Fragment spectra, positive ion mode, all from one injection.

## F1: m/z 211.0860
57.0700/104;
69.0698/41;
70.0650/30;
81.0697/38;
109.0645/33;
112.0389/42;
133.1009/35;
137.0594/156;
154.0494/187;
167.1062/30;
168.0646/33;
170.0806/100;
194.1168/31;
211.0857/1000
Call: Ion formula probably C13H11N2O+. This spectrum alone may not be enough to confirm it. Retention time: 4.8 min.

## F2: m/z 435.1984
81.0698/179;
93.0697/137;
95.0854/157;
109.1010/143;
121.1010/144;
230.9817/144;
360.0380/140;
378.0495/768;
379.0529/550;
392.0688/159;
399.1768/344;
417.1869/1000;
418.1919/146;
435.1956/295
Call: Ion formula probably C21H32NaO8+. Retention time: 4.8 min.
Assigned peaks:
  81.0698: C6H9+
  93.0697: C7H9+
  95.0854: C7H11+
  109.1010: C8H13+
  121.1010: C9H13+
  417.1869: C21H30NaO7+ (H2O lost)
  435.1956: C21H32NaO8+ (precursor)

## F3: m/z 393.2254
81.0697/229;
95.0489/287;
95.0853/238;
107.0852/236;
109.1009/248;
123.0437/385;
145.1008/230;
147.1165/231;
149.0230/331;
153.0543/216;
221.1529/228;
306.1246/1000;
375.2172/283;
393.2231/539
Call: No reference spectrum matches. Formula: undetermined. Low-mass fragments fit 153.0543 C8H9O3+, 147.1165 C11H15+, 145.1008 C11H13+, 123.0437 C7H7O2+, 109.1009 C8H13+, 107.0852 C8H11+, 95.0853 C7H11+, 95.0489 C6H7O+, 81.0697 C6H9+. Retention time: 4.8 min.

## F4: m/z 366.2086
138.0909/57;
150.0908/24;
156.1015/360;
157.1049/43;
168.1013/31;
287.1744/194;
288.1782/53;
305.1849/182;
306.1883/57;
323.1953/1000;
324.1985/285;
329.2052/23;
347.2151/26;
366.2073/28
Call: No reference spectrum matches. Formula: undetermined. Low-mass fragments fit 156.1015 C8H14NO2+, 138.0909 C8H12NO+. Retention time: 4.8 min.

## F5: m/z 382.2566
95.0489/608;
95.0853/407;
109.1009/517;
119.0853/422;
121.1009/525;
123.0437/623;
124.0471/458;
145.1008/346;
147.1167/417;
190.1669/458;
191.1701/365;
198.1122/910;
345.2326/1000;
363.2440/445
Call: Ion formula probably C21H36NO5+. This scan alone may not settle the call. Retention time: 4.8 min.
Assigned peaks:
  95.0489: C6H7O+
  95.0853: C7H11+
  109.1009: C8H13+
  119.0853: C9H11+
  121.1009: C9H13+
  123.0437: C7H7O2+
  145.1008: C11H13+
  147.1167: C11H15+
  198.1122: C10H16NO3+

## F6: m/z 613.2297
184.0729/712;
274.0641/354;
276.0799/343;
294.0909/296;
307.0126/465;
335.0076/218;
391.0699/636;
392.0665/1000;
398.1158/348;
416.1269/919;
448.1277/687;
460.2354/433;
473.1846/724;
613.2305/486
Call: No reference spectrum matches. Formula: undetermined. Retention time: 4.8 min.

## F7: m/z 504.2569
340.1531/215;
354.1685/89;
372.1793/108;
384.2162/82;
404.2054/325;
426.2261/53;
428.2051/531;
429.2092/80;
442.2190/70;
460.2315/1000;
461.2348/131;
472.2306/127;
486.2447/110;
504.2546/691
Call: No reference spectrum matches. Formula: undetermined. Precursor loses CH4O to 472.2306. Retention time: 4.8 min.

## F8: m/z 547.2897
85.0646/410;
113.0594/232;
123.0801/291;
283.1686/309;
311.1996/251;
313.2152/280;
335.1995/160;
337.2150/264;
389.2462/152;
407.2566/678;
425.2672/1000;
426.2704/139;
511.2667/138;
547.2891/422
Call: Ion formula probably C30H43O9+. Retention time: 4.8 min.
Assigned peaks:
  85.0646: C5H9O+
  113.0594: C6H9O2+
  123.0801: C8H11O+
  283.1686: C19H23O2+
  311.1996: C21H27O2+
  313.2152: C21H29O2+
  335.1995: C23H27O2+
  337.2150: C23H29O2+
  389.2462: C27H33O2+
  407.2566: C27H35O3+
  425.2672: C27H37O4+
  511.2667: C30H39O7+ (2 H2O lost)
  547.2891: C30H43O9+ (precursor)

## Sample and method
Instrument: Q Exactive
Preparation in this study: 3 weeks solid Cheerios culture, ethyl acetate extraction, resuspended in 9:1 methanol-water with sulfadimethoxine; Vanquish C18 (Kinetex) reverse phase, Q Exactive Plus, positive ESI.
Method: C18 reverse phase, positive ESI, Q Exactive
Run type: pooled QC
Project: Chemical and Genetic Fungal Diversity
Accession: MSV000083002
